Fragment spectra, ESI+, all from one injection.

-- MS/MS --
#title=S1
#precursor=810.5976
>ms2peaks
#1 124.999 : 4 (C2H6O4P+)
#2 146.982 : 26
#3 184.073 : 100 (C5H15NO4P+)
#4 185.077 : 4
#5 308.293 : 4
#6 326.306 : 5 (C20H40NO2+)
#7 550.518 : 12 (C35H68NO3+)
#8 551.522 : 4
#9 552.536 : 76 (C35H70NO3+)
#10 553.538 : 24
#11 554.540 : 4
#12 605.553 : 5 (C39H73O4+)
#13 606.556 : 5 (C35H77NO4P+)
#14 627.535 : 11 (C41H71O4+)
#15 628.537 : 7
#16 751.524 : 16 (C43H76O8P+)
#17 752.521 : 5 (C42H75NO8P+)
#18 807.508 : 10
#19 807.633 : 8
#20 808.501 : 4
#21 808.637 : 8
#22 810.598 : 23 (C46H85NO8P+ precursor)
Assignment: C46H85NO8P+; most likely C46H84NO8P as [M+H]+. No structure assigned. Likely class: Glycerophospholipids. Retention time: 9.1 min.

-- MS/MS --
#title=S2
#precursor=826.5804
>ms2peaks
#1 184.073 : 29 (C5H15NO4P+)
#2 252.268 : 6 (C17H34N+)
#3 266.285 : 5 (C18H36N+)
#4 340.320 : 11 (C21H42NO2+)
#5 494.286 : 7 (C23H45NO8P+)
#6 508.306 : 9 (C24H47NO8P+)
#7 564.536 : 6 (C36H70NO3+)
#8 565.537 : 4 (C40H69O+)
#9 566.550 : 100 (C36H72NO3+)
#10 567.554 : 37
#11 568.557 : 6
Assignment: Probably PI-Cer 36:0;O3, C42H84NO12P, as [M+H]+. Retention time: 9.2 min.

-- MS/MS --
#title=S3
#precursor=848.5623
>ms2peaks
#1 123.042 : 6 (C5H8NaO2+)
#2 184.073 : 41
#3 283.021 : 39
#4 351.142 : 6
#5 362.304 : 12
#6 363.306 : 10 (C27H39+)
#7 586.516 : 15 (C36H69NNaO3+)
#8 587.530 : 7
#9 588.535 : 100
#10 589.538 : 38
#11 591.577 : 6
#12 606.537 : 8
#13 661.610 : 9 (C41H82NaO4+)
#14 670.604 : 6
#15 722.474 : 10
#16 723.462 : 8
#17 803.529 : 9
#18 804.502 : 7 (C39H76NNaO12P+)
#19 845.560 : 13
#20 846.236 : 9
#21 846.550 : 30
#22 848.558 : 99 (C42H84NNaO12P+ precursor)
Assignment: Probably PI-Cer 36:0;O3, C42H84NO12P, as [M+Na]+. Retention time: 9.2 min.

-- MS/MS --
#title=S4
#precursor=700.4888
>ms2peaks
#1 95.086 : 7 (C7H11+)
#2 120.966 : 43
#3 164.008 : 84 (C2H8NNaO4P+)
#4 184.074 : 100
#5 185.078 : 7
#6 195.004 : 27 (C3H9NaO6P+)
#7 240.237 : 7
#8 401.205 : 10 (C18H35NaO6P+)
#9 525.509 : 25
#10 526.516 : 7 (C33H68NO3+)
#11 530.494 : 15
#12 537.489 : 61
#13 538.488 : 19
#14 558.517 : 7
#15 559.470 : 40 (C34H64NaO4+)
#16 560.475 : 16
#17 561.476 : 7
#18 563.504 : 13
#19 605.549 : 9
#20 657.444 : 31 (C34H67NaO8P+)
#21 658.456 : 13
#22 700.487 : 52 (C36H72NNaO8P+ precursor)
Assignment: Tentative composition C36H72NNaO8P+. Likely class: Glycerophospholipids. Retention time: 9.3 min.

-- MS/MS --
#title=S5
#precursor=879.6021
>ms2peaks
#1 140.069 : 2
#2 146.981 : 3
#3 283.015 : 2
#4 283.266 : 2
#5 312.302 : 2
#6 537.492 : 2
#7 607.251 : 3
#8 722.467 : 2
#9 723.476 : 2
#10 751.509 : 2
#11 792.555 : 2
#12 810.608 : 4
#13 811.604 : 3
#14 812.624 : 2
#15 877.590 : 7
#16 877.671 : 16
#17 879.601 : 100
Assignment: Tentative composition C44H88NaO15+. This ion alone may not settle the call. Retention time: 9.4 min.

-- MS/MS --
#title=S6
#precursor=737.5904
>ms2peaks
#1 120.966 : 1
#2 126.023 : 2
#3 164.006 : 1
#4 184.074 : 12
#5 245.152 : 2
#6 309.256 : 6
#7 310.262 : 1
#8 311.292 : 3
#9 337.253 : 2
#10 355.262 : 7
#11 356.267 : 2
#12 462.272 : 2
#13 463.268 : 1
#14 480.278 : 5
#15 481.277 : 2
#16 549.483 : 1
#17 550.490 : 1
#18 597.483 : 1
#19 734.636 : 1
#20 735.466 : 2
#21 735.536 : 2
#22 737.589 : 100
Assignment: Ranked ion formulas (unconfirmed): C42H82NaO8+, score 0.09. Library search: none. Retention time: 9.5 min.

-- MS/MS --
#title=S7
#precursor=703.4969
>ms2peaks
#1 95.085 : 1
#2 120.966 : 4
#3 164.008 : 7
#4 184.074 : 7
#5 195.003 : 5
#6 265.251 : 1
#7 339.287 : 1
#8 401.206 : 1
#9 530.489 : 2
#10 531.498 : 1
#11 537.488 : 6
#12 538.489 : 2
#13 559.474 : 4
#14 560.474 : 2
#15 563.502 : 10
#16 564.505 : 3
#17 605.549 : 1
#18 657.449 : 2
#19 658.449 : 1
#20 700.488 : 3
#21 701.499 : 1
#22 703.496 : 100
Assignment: By mass alone: 95.085 C7H11+. No confident formula. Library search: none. Retention time: 9.5 min.

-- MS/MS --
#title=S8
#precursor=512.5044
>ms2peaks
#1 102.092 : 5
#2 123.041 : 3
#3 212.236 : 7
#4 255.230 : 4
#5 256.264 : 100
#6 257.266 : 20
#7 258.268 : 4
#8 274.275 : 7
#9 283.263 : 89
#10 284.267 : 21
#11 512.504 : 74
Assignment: Ranked ion formulas (unconfirmed): C32H66NO3+, score 0.81. Under C32H66NO3+: fragment formulas: 283.263 C18H35O2+, 274.275 C16H36NO2+, 256.264 C16H34NO+, 212.236 C14H30N+, 102.092 C5H12NO+. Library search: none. Retention time: 9.5 min.

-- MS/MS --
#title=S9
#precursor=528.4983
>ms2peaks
#1 283.263 : 100 (C18H35O2+)
#2 284.266 : 22
#3 528.499 : 8 (C32H66NO4+ precursor)
Assignment: Ion formula C32H66NO4+; adduct and structure open. Likely class: Fatty Acyls. A better scan would help confirm this. Retention time: 9.6 min.

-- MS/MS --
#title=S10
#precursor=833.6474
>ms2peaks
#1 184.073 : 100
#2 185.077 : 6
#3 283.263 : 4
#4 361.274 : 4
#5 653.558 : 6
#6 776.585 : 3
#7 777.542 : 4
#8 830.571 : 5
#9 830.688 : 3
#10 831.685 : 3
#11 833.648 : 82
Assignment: Tentative composition C47H91N2NaO6P+. Retention time: 9.7 min.

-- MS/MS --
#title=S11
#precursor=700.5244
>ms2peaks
#1 81.070 : 5 (C6H9+)
#2 109.101 : 10 (C8H13+)
#3 120.966 : 7
#4 123.115 : 5
#5 149.132 : 6 (C11H17+)
#6 164.008 : 15
#7 184.074 : 20 (C5H15NO4P+)
#8 195.003 : 33
#9 225.224 : 6
#10 265.254 : 8 (C18H33O+)
#11 311.258 : 53 (C19H35O3+)
#12 312.261 : 12
#13 337.274 : 5 (C21H37O3+)
#14 339.289 : 9 (C21H39O3+)
#15 390.276 : 11 (C20H41NO4P+)
#16 530.492 : 9 (C35H64NO2+)
#17 537.489 : 8 (C34H65O4+)
#18 538.487 : 5 (C33H64NO4+)
#19 559.471 : 12 (C36H63O4+)
#20 563.503 : 100 (C36H67O4+)
#21 564.512 : 20 (C32H71NO4P+)
#22 605.550 : 10 (C39H73O4+)
Assignment: A weak lead: PE O-34:3, C39H74NO7P, [M+H]+. Retention time: 9.8 min.

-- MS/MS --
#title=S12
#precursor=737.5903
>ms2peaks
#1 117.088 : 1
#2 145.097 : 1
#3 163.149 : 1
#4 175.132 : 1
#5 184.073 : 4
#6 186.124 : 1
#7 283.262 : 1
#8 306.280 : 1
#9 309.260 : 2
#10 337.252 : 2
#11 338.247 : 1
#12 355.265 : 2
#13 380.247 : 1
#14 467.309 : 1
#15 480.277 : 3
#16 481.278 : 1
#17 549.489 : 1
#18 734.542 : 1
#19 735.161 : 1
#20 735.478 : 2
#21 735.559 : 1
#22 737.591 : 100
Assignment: By mass alone: 163.149 C12H19+. No confident formula. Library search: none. Retention time: 9.8 min.

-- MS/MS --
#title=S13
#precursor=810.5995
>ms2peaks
#1 146.981 : 20
#2 184.073 : 100 (C5H15NO4P+)
#3 185.077 : 4
#4 207.998 : 7
#5 605.549 : 11 (C39H73O4+)
#6 606.550 : 3
#7 627.531 : 15
#8 628.538 : 6
#9 751.527 : 17 (C43H76O8P+)
#10 752.524 : 4 (C42H75NO8P+)
#11 807.500 : 9
#12 807.631 : 40
#13 808.215 : 4
#14 808.516 : 12
#15 808.636 : 28
#16 810.596 : 18 (C46H85NO8P+ precursor)
Assignment: C46H85NO8P+; most likely C46H84NO8P as [M+H]+. No structure assigned. Likely class: Glycerophospholipids. Retention time: 9.9 min.

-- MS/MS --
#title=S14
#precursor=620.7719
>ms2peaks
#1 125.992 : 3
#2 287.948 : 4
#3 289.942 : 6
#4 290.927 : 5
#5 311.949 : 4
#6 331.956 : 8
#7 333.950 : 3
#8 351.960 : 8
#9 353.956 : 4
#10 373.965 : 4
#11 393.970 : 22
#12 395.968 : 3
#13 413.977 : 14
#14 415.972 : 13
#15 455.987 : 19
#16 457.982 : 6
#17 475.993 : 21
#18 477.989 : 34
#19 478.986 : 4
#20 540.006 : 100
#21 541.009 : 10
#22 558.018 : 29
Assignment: Reads as inorganic or metal-containing ion. Retention time: 10.1 min.

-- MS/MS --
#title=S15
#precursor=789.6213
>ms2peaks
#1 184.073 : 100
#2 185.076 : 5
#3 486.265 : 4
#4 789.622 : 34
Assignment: Probably PC 36:1, C44H86NO8P, as [M+H]+. The selected precursor is its M+1 isotope peak. Retention time: 10.2 min.

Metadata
Organism: Homo sapiens
MS platform: maXis
Study design: Human fecal samples analysed by untargeted LC-MS metabolomics.
Preparation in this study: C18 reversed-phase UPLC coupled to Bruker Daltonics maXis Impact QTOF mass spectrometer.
Material: feces
Method: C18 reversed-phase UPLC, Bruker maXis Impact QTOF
Title: ONR - Human- QTOF
Repository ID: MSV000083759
